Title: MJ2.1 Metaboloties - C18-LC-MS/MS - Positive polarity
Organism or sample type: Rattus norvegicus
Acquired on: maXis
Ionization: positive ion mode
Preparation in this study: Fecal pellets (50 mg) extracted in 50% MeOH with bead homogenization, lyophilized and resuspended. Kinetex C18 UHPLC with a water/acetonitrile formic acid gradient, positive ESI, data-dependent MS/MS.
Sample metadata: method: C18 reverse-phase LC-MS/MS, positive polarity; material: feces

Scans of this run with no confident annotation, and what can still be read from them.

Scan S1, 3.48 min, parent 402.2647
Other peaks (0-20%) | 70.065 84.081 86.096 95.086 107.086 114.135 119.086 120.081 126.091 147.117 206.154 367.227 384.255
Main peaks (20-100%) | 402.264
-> Ion formula probably C24H36NO4+. This scan alone may not settle the call. Estimated probability 0.77.
Assigned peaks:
- 402.264 C24H36NO4+ precursor
- 367.227 C24H31O3+ (H2O + NH3 lost)
- 206.154 C13H20NO+ (C11H16O3 lost)
- 147.117 C11H15+
- 126.091 C7H12NO+
- 120.081 C8H10N+
- 119.086 C9H11+
- 107.086 C8H11+
- 95.086 C7H11+
- 86.096 C5H12N+
- 84.081 C5H10N+
- 70.065 C4H8N+
Chance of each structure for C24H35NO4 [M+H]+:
- Aspochalasin D, CC1=CC2C=C(C)C(C)C3C(CC(C)C)N=C(O)C23C(=O)C=CC(O)C(O)CC1 0.08
- Aspochalasin M, CC1=CC2C=C(C)C(C)C3C(CC(C)C)NC(=O)C23C(=O)CCC(O)C(=O)CC1 0.04
- Aspochalasin J, CC1=CC2C=C(C)C(C)C3C(CC(C)C)NC(=O)C23OC(=O)C=CC(O)CCC1 0.03
- Aspochalasin S, CC1=CC2C=C(C)C(C)C3C(CC(C)C)NC(=O)C23C(=O)CC(O)C(=O)CCC1 0.03
- none of these 0.82

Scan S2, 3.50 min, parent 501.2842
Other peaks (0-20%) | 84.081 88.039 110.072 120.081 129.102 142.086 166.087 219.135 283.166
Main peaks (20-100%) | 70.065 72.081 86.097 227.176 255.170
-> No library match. No confident formula. Small ions: 120.081 C8H10N+, 88.039 C3H6NO2+, 86.097 C5H12N+, 84.081 C5H10N+, 72.081 C4H10N+, 70.065 C4H8N+. Commonly read as 86.097 (leucine or isoleucine immonium), 70.065 (proline immonium), though other structures fit.

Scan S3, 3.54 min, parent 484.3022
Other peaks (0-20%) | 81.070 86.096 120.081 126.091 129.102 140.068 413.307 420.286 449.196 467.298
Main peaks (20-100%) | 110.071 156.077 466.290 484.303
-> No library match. No confident formula. Losses from the precursor: CH2O2 + H2O to 420.286. Small ions: 156.077 C6H10N3O2+, 129.102 C6H13N2O+, 126.091 C7H12NO+, 120.081 C8H10N+, 110.071 C5H8N3+, 86.096 C5H12N+, 81.070 C6H9+. Commonly read as 110.071 (histidine immonium), 86.096 (leucine or isoleucine immonium), though other structures fit.

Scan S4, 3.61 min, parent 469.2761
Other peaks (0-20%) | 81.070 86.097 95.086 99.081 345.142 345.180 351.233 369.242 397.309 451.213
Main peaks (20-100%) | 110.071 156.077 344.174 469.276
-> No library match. No confident formula. Small ions: 110.071 C5H8N3+, 99.081 C6H11O+, 95.086 C7H11+, 86.097 C5H12N+, 81.070 C6H9+. Commonly read as 110.071 (histidine immonium), though other structures fit.

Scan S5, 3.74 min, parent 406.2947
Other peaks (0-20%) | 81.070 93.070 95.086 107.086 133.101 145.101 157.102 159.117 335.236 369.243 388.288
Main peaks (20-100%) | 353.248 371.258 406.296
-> C24H40NO4+; most likely C24H36O4 as [M+NH4]+. No structure assigned. Class: Steroids and steroid derivatives. Estimated probability 0.82.
Assigned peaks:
- 406.296 C24H40NO4+ precursor
- 371.258 C24H35O3+ (H2O + NH3 lost)
- 353.248 C24H33O2+ (2 H2O + NH3 lost)
- 335.236 C24H31O+ (H9NO3 lost)
- 159.117 C12H15+
- 157.102 C12H13+
- 145.101 C11H13+
- 133.101 C10H13+
- 107.086 C8H11+
- 95.086 C7H11+
- 93.070 C7H9+
- 81.070 C6H9+
Chance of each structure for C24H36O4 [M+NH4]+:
- 3,12-Diketocholanic acid, CC(CCC(=O)O)C1CCC2C3CCC4CC(=O)CCC4(C)C3CC(=O)C12C 0.30
- 3,7-Diketocholanic acid, CC(CCC(=O)O)C1CCC2C3C(=O)CC4CC(=O)CCC4(C)C3CCC12C 0.08
- none of these 0.62

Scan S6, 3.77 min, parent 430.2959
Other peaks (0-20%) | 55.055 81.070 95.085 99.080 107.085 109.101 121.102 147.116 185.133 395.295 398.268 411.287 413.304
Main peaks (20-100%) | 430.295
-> Ion formula probably C26H40NO4+. This scan alone may not settle the call. Estimated probability 0.83.
Assigned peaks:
- 430.295 C26H40NO4+ precursor
- 398.268 C25H36NO3+ (CH4O lost)
- 185.133 C14H17+
- 147.116 C11H15+
- 121.102 C9H13+
- 109.101 C8H13+
- 107.085 C8H11+
- 99.080 C6H11O+
- 95.085 C7H11+
- 81.070 C6H9+
- 55.055 C4H7+

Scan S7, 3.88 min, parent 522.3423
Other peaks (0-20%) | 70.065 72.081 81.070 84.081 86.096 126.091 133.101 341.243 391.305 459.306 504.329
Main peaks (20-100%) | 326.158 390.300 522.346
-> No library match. No confident formula. Losses from the precursor: C5H8O4 to 390.300. Small ions: 133.101 C10H13+, 126.091 C7H12NO+, 86.096 C5H12N+, 84.081 C5H10N+, 81.070 C6H9+, 72.081 C4H10N+, 70.065 C4H8N+. Commonly read as 86.096 (leucine or isoleucine immonium), 84.081 (lysine or pipecolate immonium), 70.065 (proline immonium), though other structures fit.

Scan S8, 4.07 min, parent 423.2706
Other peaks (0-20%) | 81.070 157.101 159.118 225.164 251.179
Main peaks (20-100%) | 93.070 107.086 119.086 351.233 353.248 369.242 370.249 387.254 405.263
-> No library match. No confident formula. Small ions: 157.101 C12H13+, 119.086 C9H11+, 107.086 C8H11+, 93.070 C7H9+, 81.070 C6H9+.

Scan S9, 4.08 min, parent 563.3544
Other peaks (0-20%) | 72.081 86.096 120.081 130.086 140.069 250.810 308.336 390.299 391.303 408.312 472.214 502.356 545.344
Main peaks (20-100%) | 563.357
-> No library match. No confident formula. Losses from the precursor: H2O to 545.344. Small ions: 130.086 C6H12NO2+, 120.081 C8H10N+, 86.096 C5H12N+, 72.081 C4H10N+. Commonly read as 120.081 (phenylalanine immonium), 86.096 (leucine or isoleucine immonium), though other structures fit.

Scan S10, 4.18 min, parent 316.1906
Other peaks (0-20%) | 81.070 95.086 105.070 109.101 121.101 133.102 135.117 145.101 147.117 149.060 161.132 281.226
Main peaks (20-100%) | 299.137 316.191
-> Ion formula probably C19H26NO3+. Estimated probability 0.55.
Assigned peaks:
- 316.191 C19H26NO3+ precursor
- 161.132 C12H17+ (C7H9NO3 lost)
- 149.060 C9H9O2+ (C10H17NO lost)
- 147.117 C11H15+ (C8H11NO3 lost)
- 145.101 C11H13+ (C8H13NO3 lost)
- 135.117 C10H15+ (C9H11NO3 lost)
- 133.102 C10H13+ (C9H13NO3 lost)
- 121.101 C9H13+ (C10H13NO3 lost)
- 109.101 C8H13+
- 105.070 C8H9+
- 95.086 C7H11+
- 81.070 C6H9+

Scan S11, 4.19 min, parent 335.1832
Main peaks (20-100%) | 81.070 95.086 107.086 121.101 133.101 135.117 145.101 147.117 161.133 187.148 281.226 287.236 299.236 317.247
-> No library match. No confident formula. Small ions: 161.133 C12H17+, 147.117 C11H15+, 145.101 C11H13+, 135.117 C10H15+, 133.101 C10H13+, 121.101 C9H13+, 107.086 C8H11+, 95.086 C7H11+, 81.070 C6H9+.

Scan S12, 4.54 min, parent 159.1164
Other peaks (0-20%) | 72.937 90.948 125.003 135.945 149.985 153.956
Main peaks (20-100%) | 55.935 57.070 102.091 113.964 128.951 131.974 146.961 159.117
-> Ion formula C12H15+; adduct and structure open. Possibly formed in the source.

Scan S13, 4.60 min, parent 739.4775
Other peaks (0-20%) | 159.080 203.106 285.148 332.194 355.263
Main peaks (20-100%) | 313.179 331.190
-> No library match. Formula candidates: C36H71N2O11S+ 0.30.

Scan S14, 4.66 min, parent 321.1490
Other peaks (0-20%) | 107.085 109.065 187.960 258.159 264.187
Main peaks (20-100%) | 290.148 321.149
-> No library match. No confident formula. Small ions: 109.065 C7H9O+, 107.085 C8H11+.

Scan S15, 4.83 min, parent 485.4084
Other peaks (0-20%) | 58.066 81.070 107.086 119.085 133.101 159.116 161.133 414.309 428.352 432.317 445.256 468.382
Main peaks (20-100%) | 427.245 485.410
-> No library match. No confident formula. Losses from the precursor: NH3 to 468.382. Small ions: 161.133 C12H17+, 159.116 C12H15+, 133.101 C10H13+, 119.085 C9H11+, 107.086 C8H11+, 81.070 C6H9+, 58.066 C3H8N+.

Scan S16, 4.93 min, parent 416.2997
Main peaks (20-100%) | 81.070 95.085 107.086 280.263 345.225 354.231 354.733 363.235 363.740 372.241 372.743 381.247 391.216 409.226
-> Ion formula probably C22H42NO6+. Much of the strong signal is not assigned to this ion.

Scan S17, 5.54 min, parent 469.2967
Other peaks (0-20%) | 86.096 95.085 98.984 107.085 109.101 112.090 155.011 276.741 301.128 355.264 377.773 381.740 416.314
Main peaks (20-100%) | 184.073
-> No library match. No confident formula. Small ions: 109.101 C8H13+, 107.085 C8H11+, 95.085 C7H11+, 86.096 C5H12N+.

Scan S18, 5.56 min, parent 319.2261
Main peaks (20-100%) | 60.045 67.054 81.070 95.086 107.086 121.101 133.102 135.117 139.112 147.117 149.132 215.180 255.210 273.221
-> C20H31O3+; most likely C20H30O3 as [M+H]+. No structure assigned. Class: Prenol lipids. Estimated probability 0.71.
Assigned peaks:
- 273.221 C19H29O+ (CH2O2 lost)
- 255.210 C19H27+ (CH2O2 + H2O lost)
- 215.180 C16H23+ (C4H8O3 lost)
- 149.132 C11H17+ (C9H14O3 lost)
- 147.117 C11H15+ (C9H16O3 lost)
- 139.112 C9H15O+ (C11H16O2 lost)
- 135.117 C10H15+ (C10H16O3 lost)
- 133.102 C10H13+ (C10H18O3 lost)
- 121.101 C9H13+ (C11H18O3 lost)
- 107.086 C8H11+
- 95.086 C7H11+
- 81.070 C6H9+
- 67.054 C5H7+
Chance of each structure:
- Steviol, C=C1CC23CCC4C(C)(C(=O)O)CCCC4(C)C2CCC1(O)C3 as [M+H]+ 0.10
- Isosteviol, CC12CCC3C(CCC4C(C)(C(=O)O)CCCC34C)(CC1=O)C2 as [M+H]+ 0.08
- C=C1CCC2C(C)(C(=O)O)CCCC2(C)C1CCC(=CCO)CO as [M+H-H2O]+ 0.06
- C=C1CCC2C(C)(C(=O)O)CCCC2(C)C1CCC1=CCOC1 as [M+H]+ 0.03
- none of these 0.73

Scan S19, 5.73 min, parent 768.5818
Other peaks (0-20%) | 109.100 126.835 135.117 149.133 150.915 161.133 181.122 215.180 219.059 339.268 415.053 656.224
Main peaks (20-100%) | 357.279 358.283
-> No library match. No confident formula. Small ions: 161.133 C12H17+, 149.133 C11H17+, 135.117 C10H15+.

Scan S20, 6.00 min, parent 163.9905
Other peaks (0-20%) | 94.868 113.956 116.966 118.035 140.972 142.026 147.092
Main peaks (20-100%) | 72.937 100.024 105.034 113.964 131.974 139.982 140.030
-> Likely inorganic or metal-containing ion. This scan alone may not settle the call. Estimated probability 0.72.

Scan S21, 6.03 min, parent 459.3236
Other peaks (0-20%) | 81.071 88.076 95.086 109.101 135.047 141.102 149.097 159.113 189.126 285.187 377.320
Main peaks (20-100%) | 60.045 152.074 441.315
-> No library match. Formula candidates: C24H47N2O4S+ 0.31. Losses from the precursor: H2O to 441.315. Small ions: 159.113 C7H15N2O2+, 149.097 C10H13O+, 141.102 C7H13N2O+, 109.101 C8H13+, 95.086 C7H11+, 88.076 C4H10NO+, 81.071 C6H9+, 60.045 C2H6NO+.

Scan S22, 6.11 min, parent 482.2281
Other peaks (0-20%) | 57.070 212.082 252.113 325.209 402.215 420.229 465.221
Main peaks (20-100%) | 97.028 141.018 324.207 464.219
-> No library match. Formula candidates: C26H32N3O6+ 0.84. Top candidate: [M+H]+ of C26H31N3O6. If C26H32N3O6+: fragment formulas: 464.219 C26H30N3O5+, 420.229 C25H30N3O3+, 324.207 C20H26N3O+, 252.113 C15H14N3O+, 212.082 C12H10N3O+, 141.018 C6H5O4+, 97.028 C5H5O2+, 57.070 C4H9+. Losses from the precursor: H2O to 464.219.

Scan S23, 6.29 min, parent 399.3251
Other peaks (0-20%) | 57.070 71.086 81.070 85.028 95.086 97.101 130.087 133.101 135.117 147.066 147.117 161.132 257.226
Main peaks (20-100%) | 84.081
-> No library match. No confident formula. Small ions: 161.132 C12H17+, 147.117 C11H15+, 135.117 C10H15+, 133.101 C10H13+, 130.087 C6H12NO2+, 97.101 C7H13+, 95.086 C7H11+, 85.028 C4H5O2+, 84.081 C5H10N+, 81.070 C6H9+, 71.086 C5H11+, 57.070 C4H9+. Commonly read as 84.081 (lysine or pipecolate immonium), though other structures fit.

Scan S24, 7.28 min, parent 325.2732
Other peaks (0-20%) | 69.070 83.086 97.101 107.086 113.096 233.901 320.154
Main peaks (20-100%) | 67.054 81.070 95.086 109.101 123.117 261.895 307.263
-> Ion formula probably C20H37O3+. This spectrum alone may not be enough to confirm it. Estimated probability 0.73.
Assigned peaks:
- 307.263 C20H35O2+ (H2O lost)
- 123.117 C9H15+
- 113.096 C7H13O+
- 109.101 C8H13+
- 107.086 C8H11+
- 97.101 C7H13+
- 95.086 C7H11+
- 83.086 C6H11+
- 81.070 C6H9+
- 69.070 C5H9+
- 67.054 C5H7+

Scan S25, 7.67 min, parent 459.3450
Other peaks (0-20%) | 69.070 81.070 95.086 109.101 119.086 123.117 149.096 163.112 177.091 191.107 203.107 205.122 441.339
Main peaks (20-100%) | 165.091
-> C29H47O4+; most likely C29H46O4 as [M+H]+. No structure assigned. Class: Prenol lipids. Estimated probability 0.84.
Assigned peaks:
- 205.122 C13H17O2+
- 203.107 C13H15O2+
- 191.107 C12H15O2+
- 177.091 C11H13O2+
- 165.091 C10H13O2+
- 163.112 C11H15O+
- 149.096 C10H13O+
- 123.117 C9H15+
- 119.086 C9H11+
- 109.101 C8H13+
- 95.086 C7H11+
- 81.070 C6H9+
- 69.070 C5H9+
Chance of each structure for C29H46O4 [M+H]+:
- CC(=CCCC(C)CCCC(C)CCCC1(C)CCc2c(C)c(O)c(C)c(C)c2O1)C(=O)O (in silico) 0.09
- Cc1c(C)c2c(c(C=O)c1O)CCC(C)(C(=O)CCC(C)CCCC(C)CCCC(C)C)O2 0.07
- Cc1c(C)c2c(c(C)c1OCCCCC(=O)O)CCC(C)(C=CCC(C)CCCC(C)C)O2 0.04
- none of these 0.80

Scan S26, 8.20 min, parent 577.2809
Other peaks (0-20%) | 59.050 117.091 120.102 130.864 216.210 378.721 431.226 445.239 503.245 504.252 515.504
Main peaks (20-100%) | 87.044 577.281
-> Ion formula probably C35H37N4O4+. Estimated probability 0.65.
Assigned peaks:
- 577.281 C35H37N4O4+ precursor
- 504.252 C34H34NO3+ (CH3N3O lost)
- 503.245 C32H31N4O2+ (C3H6O2 lost)
- 445.239 C30H29N4+ (C5H8O4 lost)
- 120.102 C5H14NO2+
- 117.091 C6H13O2+
- 87.044 C4H7O2+
- 59.050 C3H7O+
Chance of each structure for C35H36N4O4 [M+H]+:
- C=CC1=C(C)C2=NC1=CC1=NC(=CC3=NC(=CC4=NC(=C2)C(C)=C4C)C(C)=C3CCC(=O)OC)C(CCC(=O)OC)=C1C (in silico) 0.13
- none of these 0.87

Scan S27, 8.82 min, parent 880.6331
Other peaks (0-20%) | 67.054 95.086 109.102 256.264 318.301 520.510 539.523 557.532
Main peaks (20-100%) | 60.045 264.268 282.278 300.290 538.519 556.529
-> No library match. No confident formula. Losses from the precursor: C12H20O10 to 556.529. Small ions: 95.086 C7H11+, 60.045 C2H6NO+.

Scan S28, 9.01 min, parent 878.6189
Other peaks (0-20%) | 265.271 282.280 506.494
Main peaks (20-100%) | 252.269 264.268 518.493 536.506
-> A weak lead: Hex2Cer 34:1;O3, C46H87NO14, [M+H]+. Estimated probability 0.73.
Assigned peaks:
- 536.506 C34H66NO3+
- 518.493 C34H64NO2+
- 506.494 C33H64NO2+
- 282.280 C18H36NO+
- 264.268 C18H34N+
- 252.269 C17H34N+
